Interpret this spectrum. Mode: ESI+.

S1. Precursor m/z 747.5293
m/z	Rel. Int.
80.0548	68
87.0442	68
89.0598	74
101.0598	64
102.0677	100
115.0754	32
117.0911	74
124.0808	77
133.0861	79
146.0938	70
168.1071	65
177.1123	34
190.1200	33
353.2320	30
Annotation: Small ions: 133.0861 C6H13O3+, 117.0911 C6H13O2+, 101.0598 C5H9O2+, 89.0598 C4H9O2+, 87.0442 C4H7O2+. Retention 6.4 min.

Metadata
Source: Zea mays with Bacillus subtilis
Acquired on: Q-Exactive
Preparation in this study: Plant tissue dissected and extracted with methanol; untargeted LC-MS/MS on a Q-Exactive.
This injection: extract: methanol; treatment: Bacillus subtilis inoculation; material: corn plant tissue
Data set: Corn-Bacillus Interaction V
